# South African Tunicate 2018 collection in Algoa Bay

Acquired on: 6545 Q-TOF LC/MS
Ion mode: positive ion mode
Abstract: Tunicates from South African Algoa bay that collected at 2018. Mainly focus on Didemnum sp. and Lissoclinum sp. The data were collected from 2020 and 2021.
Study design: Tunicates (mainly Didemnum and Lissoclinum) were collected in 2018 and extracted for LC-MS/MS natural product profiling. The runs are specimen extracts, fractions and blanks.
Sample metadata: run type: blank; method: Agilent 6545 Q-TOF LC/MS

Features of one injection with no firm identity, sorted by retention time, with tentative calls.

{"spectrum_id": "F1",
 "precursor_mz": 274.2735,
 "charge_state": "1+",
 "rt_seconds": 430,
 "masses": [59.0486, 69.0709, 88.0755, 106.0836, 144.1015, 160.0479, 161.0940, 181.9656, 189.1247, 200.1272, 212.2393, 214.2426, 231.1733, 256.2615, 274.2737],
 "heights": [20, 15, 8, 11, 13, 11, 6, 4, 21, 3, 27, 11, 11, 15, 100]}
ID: Composition C16H36NO2+; not identified further. This scan alone may not settle the call.

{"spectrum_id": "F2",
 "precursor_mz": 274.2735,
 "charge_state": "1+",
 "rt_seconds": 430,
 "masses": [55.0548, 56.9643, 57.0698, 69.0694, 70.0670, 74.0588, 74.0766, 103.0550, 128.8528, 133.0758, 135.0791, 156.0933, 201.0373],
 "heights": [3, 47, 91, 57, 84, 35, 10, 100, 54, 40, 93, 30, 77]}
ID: Ion formula probably C16H36NO2+.

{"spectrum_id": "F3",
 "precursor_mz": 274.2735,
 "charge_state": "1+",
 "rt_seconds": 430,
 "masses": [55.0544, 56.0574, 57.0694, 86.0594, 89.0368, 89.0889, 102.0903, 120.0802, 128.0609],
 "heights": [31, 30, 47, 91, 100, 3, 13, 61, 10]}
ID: Ion formula probably C16H36NO2+.

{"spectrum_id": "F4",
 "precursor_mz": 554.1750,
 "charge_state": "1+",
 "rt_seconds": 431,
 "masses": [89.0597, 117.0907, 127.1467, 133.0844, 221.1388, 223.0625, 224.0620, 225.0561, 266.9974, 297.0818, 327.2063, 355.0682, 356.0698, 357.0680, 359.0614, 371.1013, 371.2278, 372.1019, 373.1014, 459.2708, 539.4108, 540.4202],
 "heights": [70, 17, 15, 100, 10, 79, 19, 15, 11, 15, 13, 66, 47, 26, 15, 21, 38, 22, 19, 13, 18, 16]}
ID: Reads as siloxane background ion. This scan alone may not settle the call. Confidence 0.93.

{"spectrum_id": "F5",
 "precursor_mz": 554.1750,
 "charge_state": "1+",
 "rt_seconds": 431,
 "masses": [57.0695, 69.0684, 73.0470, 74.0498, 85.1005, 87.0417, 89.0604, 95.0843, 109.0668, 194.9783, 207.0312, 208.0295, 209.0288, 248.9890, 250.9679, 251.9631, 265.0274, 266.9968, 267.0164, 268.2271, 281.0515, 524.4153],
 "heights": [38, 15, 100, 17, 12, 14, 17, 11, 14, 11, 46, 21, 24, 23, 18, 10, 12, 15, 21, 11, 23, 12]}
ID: Reads as siloxane background ion. Confidence 0.95.

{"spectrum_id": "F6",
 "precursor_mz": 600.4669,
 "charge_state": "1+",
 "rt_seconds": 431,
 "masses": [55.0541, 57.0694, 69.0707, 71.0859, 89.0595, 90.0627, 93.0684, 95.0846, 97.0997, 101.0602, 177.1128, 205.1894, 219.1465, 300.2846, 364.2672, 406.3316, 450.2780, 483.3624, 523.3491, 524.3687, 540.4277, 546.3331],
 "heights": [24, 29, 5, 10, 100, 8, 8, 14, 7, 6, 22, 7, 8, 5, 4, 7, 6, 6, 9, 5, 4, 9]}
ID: Tentatively Polidocanol, CCCCCCCCCCCCOCCOCCOCCOCCOCCOCCOCCOCCOCCO or a related isomer (C30H62O10, [M+NH4]+). Confidence 0.62.
Chance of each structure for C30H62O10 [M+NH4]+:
  Polidocanol, CCCCCCCCCCCCOCCOCCOCCOCCOCCOCCOCCOCCOCCO (0.62)
  other (0.38)
Assigned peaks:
  55.0541 C4H7+
  57.0694 C4H9+
  69.0707 C5H9+
  71.0859 C5H11+
  89.0595 C4H9O2+
  95.0846 C7H11+
  101.0602 C5H9O2+
  177.1128 C8H17O4+

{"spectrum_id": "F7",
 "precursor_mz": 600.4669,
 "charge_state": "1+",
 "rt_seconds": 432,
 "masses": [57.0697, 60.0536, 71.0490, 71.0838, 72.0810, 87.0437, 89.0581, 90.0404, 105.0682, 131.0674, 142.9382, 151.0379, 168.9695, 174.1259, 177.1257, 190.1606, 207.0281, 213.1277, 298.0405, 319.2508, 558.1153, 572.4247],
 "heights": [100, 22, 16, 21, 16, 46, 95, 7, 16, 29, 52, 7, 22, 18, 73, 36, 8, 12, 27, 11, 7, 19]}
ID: Likely Polidocanol, CCCCCCCCCCCCOCCOCCOCCOCCOCCOCCOCCOCCOCCO or a close isomer (C30H62O10, [M+NH4]+).

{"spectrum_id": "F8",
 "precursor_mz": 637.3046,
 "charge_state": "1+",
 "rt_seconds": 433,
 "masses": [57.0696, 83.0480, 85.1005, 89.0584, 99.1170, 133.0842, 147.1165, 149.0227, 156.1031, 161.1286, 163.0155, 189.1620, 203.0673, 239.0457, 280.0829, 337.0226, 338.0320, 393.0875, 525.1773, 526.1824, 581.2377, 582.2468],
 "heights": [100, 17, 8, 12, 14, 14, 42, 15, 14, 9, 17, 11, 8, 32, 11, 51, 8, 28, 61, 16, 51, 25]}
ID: Tentatively Neomycin, NCC1OC(OC2C(CO)OC(OC3C(O)C(N)CC(N)C3OC3OC(CN)C(O)C(O)C3N)C2O)C(N)C(O)C1O or a related isomer (C23H46N6O13, [M+Na]+). Likely class: Organooxygen compounds. Confidence 0.62.
Chance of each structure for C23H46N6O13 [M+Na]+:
  Neomycin, NCC1OC(OC2C(CO)OC(OC3C(O)C(N)CC(N)C3OC3OC(CN)C(O)C(O)C3N)C2O)C(N)C(O)C1O (0.62)
  other (0.38)
Assigned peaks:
  57.0696 C4H9+
  85.1005 C6H13+
  99.1170 C7H15+
  147.1165 C11H15+
  149.0227 C8H5O3+
  161.1286 C7H17N2O2+
  525.1773 C15H30N6NaO13+
  581.2377 C19H38N6NaO13+

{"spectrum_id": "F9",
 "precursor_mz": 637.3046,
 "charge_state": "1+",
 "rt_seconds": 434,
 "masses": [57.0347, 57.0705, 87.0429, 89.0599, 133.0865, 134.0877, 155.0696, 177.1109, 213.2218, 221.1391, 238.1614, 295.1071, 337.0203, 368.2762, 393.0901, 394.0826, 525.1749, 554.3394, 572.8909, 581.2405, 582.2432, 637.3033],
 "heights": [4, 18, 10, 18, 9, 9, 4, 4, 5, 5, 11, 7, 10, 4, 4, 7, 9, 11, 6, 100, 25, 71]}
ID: Ion formula probably C23H46N6NaO13+. This scan alone may not settle the call. Confidence 0.86.
Assigned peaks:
  57.0705 C4H9+
  89.0599 C4H9O2+
  133.0865 C6H13O3+
  155.0696 C8H11O3+
  177.1109 C7H14N4Na+
  213.2218 C14H29O+
  295.1071 C17H15N2O3+
  394.0826 C9H17N5NaO11+
  525.1749 C15H30N6NaO13+
  581.2405 C19H38N6NaO13+
  637.3033 precursor

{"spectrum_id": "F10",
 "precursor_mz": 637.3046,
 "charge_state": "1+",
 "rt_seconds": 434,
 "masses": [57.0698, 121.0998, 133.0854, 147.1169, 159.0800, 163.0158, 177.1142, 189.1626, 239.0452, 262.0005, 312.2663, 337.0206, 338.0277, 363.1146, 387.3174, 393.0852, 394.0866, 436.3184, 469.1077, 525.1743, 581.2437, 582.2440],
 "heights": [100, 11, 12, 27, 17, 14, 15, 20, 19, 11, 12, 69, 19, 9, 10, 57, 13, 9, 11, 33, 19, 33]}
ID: Tentatively Neomycin, NCC1OC(OC2C(CO)OC(OC3C(O)C(N)CC(N)C3OC3OC(CN)C(O)C(O)C3N)C2O)C(N)C(O)C1O or a related isomer (C23H46N6O13, [M+Na]+). Likely class: Organooxygen compounds. Confidence 0.62.
Chance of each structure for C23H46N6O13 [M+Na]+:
  Neomycin, NCC1OC(OC2C(CO)OC(OC3C(O)C(N)CC(N)C3OC3OC(CN)C(O)C(O)C3N)C2O)C(N)C(O)C1O (0.62)
  other (0.38)
Assigned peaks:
  57.0698 C4H9+
  133.0854 C6H13O3+
  147.1169 C11H15+
  159.0800 C11H11O+
  177.1142 C9H13N4+
  189.1626 C14H21+
  312.2663 C20H35NNa+
  525.1743 C15H30N6NaO13+

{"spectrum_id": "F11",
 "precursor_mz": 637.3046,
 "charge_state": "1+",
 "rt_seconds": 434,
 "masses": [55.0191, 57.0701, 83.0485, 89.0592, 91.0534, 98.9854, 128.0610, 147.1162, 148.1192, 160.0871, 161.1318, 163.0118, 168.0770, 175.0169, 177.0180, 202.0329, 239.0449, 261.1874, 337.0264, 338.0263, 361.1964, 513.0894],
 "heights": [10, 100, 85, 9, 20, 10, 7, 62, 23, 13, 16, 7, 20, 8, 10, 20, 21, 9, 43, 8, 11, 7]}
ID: Tentatively Neomycin, NCC1OC(OC2C(CO)OC(OC3C(O)C(N)CC(N)C3OC3OC(CN)C(O)C(O)C3N)C2O)C(N)C(O)C1O or a related isomer (C23H46N6O13, [M+Na]+). Likely class: Organooxygen compounds. Confidence 0.56.
Chance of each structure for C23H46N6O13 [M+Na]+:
  Neomycin, NCC1OC(OC2C(CO)OC(OC3C(O)C(N)CC(N)C3OC3OC(CN)C(O)C(O)C3N)C2O)C(N)C(O)C1O (0.56)
  other (0.44)
Assigned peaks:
  57.0701 C4H9+
  83.0485 C5H7O+
  89.0592 C4H9O2+
  91.0534 C7H7+
  147.1162 C11H15+
  160.0871 C9H10N3+
  161.1318 C12H17+
  163.0118 C5H4N2NaO3+
  168.0770 C7H10N3O2+
  239.0449 C13H7N2O3+

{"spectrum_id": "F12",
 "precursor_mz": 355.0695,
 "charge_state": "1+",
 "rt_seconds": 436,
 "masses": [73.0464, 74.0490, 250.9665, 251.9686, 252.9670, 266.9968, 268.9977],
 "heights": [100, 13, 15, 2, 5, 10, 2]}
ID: Reads as siloxane background ion. Confidence 0.95.

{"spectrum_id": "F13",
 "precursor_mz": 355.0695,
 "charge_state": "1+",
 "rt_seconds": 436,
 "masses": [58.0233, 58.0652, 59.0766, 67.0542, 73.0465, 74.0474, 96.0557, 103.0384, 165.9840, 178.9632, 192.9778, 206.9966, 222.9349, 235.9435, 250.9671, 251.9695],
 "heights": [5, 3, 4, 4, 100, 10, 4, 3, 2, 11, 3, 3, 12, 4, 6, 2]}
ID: Reads as siloxane background ion. Confidence 0.95.

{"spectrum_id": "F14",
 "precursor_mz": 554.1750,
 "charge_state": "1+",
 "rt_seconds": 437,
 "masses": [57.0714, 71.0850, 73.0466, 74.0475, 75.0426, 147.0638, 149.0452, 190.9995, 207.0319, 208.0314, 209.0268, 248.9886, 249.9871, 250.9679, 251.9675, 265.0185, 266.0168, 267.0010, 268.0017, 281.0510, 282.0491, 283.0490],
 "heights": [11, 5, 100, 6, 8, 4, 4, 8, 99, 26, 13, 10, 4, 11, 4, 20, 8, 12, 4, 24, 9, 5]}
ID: Reads as siloxane background ion. Confidence 0.95.

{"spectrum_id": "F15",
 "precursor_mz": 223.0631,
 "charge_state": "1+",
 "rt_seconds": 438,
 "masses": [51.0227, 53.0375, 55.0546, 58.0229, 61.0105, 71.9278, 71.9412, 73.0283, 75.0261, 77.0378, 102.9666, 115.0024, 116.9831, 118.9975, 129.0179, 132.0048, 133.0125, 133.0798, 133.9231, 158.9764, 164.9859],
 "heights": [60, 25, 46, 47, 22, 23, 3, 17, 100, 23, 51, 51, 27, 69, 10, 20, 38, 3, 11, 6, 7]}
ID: Precursor loses C6H10O5 to 61.0105. Small ions: 77.0378 C6H5+, 73.0283 C3H5O2+, 55.0546 C4H7+, 51.0227 C4H3+.

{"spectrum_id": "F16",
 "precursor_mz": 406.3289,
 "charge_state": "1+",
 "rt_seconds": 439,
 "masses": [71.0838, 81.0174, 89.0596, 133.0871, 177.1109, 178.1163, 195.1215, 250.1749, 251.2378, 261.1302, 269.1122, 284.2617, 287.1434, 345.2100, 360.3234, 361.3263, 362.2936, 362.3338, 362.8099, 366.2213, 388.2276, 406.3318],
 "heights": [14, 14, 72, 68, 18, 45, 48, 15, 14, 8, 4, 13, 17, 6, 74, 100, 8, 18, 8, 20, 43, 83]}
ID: Precursor loses CH2O2 to 360.3234. Small ions: 89.0596 C4H9O2+. Commonly read as 89.0596 (polyethylene glycol unit), though other structures fit.

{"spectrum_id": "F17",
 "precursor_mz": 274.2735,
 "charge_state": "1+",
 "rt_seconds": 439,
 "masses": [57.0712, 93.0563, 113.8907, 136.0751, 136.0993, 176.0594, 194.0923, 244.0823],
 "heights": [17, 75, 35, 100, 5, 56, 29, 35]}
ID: Ion formula probably C16H36NO2+.

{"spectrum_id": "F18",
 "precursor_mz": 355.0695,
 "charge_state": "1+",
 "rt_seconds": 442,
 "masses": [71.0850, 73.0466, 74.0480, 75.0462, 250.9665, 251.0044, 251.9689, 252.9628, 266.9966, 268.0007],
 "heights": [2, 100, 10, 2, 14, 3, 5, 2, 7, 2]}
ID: Reads as siloxane background ion. Confidence 0.95.

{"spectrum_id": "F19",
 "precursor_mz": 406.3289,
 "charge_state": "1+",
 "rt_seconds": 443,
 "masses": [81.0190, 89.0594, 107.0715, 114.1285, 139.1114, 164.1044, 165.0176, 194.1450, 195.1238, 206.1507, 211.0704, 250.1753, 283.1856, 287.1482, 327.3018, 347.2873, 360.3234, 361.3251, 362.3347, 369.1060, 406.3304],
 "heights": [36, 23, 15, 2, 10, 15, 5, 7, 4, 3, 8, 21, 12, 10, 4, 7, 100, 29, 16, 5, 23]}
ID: Precursor loses CH2O2 to 360.3234. Small ions: 89.0594 C4H9O2+. Commonly read as 89.0594 (polyethylene glycol unit), though other structures fit. Candidate ion formulas, none certain: C20H44N3O5+, score 0.27.

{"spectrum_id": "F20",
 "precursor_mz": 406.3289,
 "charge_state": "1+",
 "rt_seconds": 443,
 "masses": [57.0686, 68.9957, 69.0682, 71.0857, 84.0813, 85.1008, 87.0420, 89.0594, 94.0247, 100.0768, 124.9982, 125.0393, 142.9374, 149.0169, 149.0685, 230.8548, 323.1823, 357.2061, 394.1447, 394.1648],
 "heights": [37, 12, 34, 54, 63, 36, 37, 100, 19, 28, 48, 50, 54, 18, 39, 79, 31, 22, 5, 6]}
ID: Small ions: 89.0594 C4H9O2+, 85.1008 C6H13+, 84.0813 C5H10N+, 71.0857 C5H11+. Commonly read as 89.0594 (polyethylene glycol unit), 84.0813 (lysine or pipecolate immonium), though other structures fit.

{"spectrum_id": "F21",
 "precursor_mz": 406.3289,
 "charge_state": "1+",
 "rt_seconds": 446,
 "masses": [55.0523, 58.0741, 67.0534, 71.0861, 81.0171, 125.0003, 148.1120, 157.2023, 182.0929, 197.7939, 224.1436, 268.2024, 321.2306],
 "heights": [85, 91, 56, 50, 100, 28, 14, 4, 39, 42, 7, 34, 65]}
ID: Small ions: 148.1120 C10H14N+, 71.0861 C5H11+, 67.0534 C5H7+.

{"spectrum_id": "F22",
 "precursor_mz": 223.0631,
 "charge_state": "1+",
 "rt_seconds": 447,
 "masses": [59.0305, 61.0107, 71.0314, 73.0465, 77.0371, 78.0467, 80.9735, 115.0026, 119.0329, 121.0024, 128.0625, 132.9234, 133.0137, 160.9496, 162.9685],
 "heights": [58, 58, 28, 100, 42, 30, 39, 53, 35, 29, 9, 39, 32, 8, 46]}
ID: Precursor loses C6H10O5 to 61.0107.
